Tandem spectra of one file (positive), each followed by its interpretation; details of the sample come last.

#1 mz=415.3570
151.0753  100% C9H11O2+; 191.1060  32% C12H15O2+; 152.0779  26%; 205.1243  10% C13H17O2+; 273.2162  8%; 123.0807  7% C8H11O+; 192.1071  6%; 135.0792  6% C9H11O+; 165.0896  5% C10H13O2+; 173.1367  4%; 145.0994  4% C11H13+; 206.1219  4%; 127.0145  4%; 177.0904  3%; 105.0784  3%; 174.9924  3%; 251.9148  3%; 225.7997  3%
Interpretation: Ion formula probably C28H47O2+. Retention 12.7 min.
Chance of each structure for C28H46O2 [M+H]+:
CC(C)=CCCC(C)CCCC(C)CCCC1(C)CCc2cc(O)c(C)c(C)c2O1 (0.28)
CC(C)=CCCC(C)CCCC(C)CCCC1(C)CCc2c(C)c(O)cc(C)c2O1 (0.13)
not listed (0.59)

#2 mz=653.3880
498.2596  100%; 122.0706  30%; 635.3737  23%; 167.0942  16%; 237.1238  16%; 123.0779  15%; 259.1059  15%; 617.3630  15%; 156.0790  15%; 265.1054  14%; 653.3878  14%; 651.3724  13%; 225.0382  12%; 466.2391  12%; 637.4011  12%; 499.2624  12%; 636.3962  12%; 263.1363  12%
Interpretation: Precursor loses H2O to 635.3737, 2 H2O to 617.3630. Retention 5.4 min.

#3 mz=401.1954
137.0592  100% C8H9O2+; 163.0738  38% C10H11O2+; 177.0912  25% C11H13O2+; 157.1019  12% C12H13+; 176.0821  11%; 143.0502  10% C10H7O+; 131.0493  10% C9H7O+; 185.0979  9%; 195.9845  8%; 355.2649  8%; 243.9366  7%; 316.9810  7%; 356.2432  7%; 105.0756  7%; 289.0526  7%; 151.9904  7%; 161.0112  7%; 183.0688  7%
Interpretation: Likely formula C23H28O6 ([M+H]+, ion C23H29O6+). Retention 7.6 min.

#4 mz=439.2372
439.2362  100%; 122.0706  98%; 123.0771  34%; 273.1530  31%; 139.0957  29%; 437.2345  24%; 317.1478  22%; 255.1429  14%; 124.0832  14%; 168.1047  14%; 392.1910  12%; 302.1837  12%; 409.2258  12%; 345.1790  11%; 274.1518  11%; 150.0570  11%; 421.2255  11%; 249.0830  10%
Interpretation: Precursor loses H2O to 421.2255, CH2O to 409.2258. Retention 4.6 min.

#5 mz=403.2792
151.0750  100% C9H11O2+; 191.1056  27% C12H15O2+; 188.1058  11%; 152.0775  10%; 403.2751  10%; 129.0147  9%; 372.2519  8%; 362.1317  8%; 277.2629  7%; 79.9594  7%; 198.0885  7%; 225.0414  6%; 376.2743  6%; 290.9339  6%; 272.0744  6%; 284.2237  6%; 373.1927  6%; 387.2895  6%
Interpretation: Ion formula probably C25H39O4+. This scan alone may not settle the call. Retention 11.1 min.

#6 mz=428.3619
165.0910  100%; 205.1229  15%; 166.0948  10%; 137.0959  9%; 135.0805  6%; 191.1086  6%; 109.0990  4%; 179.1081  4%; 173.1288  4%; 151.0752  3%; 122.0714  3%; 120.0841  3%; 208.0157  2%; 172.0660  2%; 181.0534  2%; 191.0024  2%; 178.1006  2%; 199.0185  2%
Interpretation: Ion formula probably C29H47O2+. What was isolated is the M+1 isotope of that ion. Retention 13.1 min.

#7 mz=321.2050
137.0593  100% C8H9O2+ loss of C11H20O2; 131.0492  29% C9H7O+ loss of C10H22O3; 122.0365  26%; 163.0719  22%; 103.0600  21%; 131.0902  15%; 145.0632  11% C10H9O+ loss of C9H20O3; 121.0990  10%; 133.0637  10% C9H9O+ loss of C10H20O3; 133.1004  9% C10H13+ loss of C9H16O4; 91.0499  8%; 283.1521  8%; 173.0998  8%; 185.1400  8%; 177.0898  8% C11H13O2+ loss of C8H16O2; 191.1021  7%; 273.2328  7%; 319.1770  7%
Interpretation: Likely formula C19H28O4 ([M+H]+, ion C19H29O4+). Retention 9.3 min.

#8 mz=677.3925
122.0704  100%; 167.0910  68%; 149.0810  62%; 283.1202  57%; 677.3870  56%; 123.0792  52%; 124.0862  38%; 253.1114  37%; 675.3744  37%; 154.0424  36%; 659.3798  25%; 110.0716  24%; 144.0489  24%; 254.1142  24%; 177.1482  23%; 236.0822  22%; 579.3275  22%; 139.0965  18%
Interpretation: Tentative formulas, best first: C38H53N4O7+ (96% of fragment height). Precursor loses H2O to 659.3798. Retention 6.9 min.

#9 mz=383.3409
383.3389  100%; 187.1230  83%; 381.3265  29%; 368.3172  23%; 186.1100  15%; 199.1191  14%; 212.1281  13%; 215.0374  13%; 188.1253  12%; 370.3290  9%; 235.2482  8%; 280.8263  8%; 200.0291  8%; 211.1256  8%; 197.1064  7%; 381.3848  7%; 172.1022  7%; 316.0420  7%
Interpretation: Ion formula probably C26H43N2+. Retention 15.0 min.

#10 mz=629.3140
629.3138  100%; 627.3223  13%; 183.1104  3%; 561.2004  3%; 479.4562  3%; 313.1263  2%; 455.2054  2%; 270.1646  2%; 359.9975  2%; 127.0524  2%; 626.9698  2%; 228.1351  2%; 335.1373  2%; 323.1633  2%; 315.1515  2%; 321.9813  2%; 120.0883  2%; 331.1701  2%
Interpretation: Ion formula C26H54KO14+; adduct and structure open. Another ion of the same compound would help confirm this. Retention 4.1 min.

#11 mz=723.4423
133.0869  100% C6H13O3+; 177.1129  86% C8H17O4+; 144.0781  64%; 124.0813  60%; 146.0953  40%; 166.0915  39%; 188.1053  36%; 221.1390  28% C10H21O5+; 102.0680  26%; 232.1308  22%; 210.1176  20%; 155.1002  18%; 134.0918  13%; 178.1160  12%; 168.1084  12%; 569.3174  11%; 115.0753  11% C6H11O2+; 265.1674  11%
Interpretation: [M+H]+ of C32H66O17; probably HO-PEG16-OH, OCCOCCOCCOCCOCCOCCOCCOCCOCCOCCOCCOCCOCCOCCOCCOCCO or a near isomer. Retention 6.5 min.
Chance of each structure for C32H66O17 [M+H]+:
HO-PEG16-OH, OCCOCCOCCOCCOCCOCCOCCOCCOCCOCCOCCOCCOCCOCCOCCOCCO (0.44)
not listed (0.56)

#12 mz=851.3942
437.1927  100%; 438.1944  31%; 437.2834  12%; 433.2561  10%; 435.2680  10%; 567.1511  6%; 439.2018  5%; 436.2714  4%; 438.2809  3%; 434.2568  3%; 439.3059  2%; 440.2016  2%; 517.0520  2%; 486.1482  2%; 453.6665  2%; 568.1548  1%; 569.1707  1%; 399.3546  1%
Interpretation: Ion formula probably C48H60NaO12+. Retention 8.2 min.

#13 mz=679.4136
133.0862  100% C6H13O3+; 177.1129  62% C8H17O4+; 102.0675  44%; 124.0798  33%; 188.1018  32%; 146.0943  27%; 166.0911  21%; 190.1204  17%; 221.1398  17% C10H21O5+; 137.0597  16% C8H9O2+; 168.1059  14%; 155.0996  13%; 232.1274  13%; 131.0756  11%; 111.0724  10%; 613.3385  10% C28H53O14+ loss of C2H10O2; 481.2678  10%; 149.0816  10% C6H13O4+
Interpretation: Tentatively HO-PEG15-OH, OCCOCCOCCOCCOCCOCCOCCOCCOCCOCCOCCOCCOCCOCCOCCO (C30H62O16, [M+H]+). Likely class: Organooxygen compounds. This scan alone may not settle the call. Retention 6.5 min.
Chance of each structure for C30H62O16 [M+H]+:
HO-PEG15-OH, OCCOCCOCCOCCOCCOCCOCCOCCOCCOCCOCCOCCOCCOCCOCCO (0.57)
not listed (0.43)

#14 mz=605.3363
133.0859  100% C6H13O3+; 177.1101  67% C8H17O4+; 131.0708  34% C6H11O3+; 103.0383  25% C4H7O3+; 591.3687  21%; 356.1908  18%; 175.0950  18% C8H15O4+; 229.1517  18%; 249.1218  13%; 592.3665  13%; 187.1065  12%; 370.1286  12%; 199.1828  11%; 520.7975  10%; 219.1215  10% C10H19O5+; 329.1886  10% C24H25O+; 365.1449  10%; 298.1566  10%
Interpretation: Ion formula probably C26H53O15+. Retention 4.2 min.

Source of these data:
Species: Homo sapiens
Instrument: maXis
Study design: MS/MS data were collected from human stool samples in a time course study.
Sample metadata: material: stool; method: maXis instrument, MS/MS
Project: Human Stool Study from Human Stool
Keywords: Human, Time Course, Stool
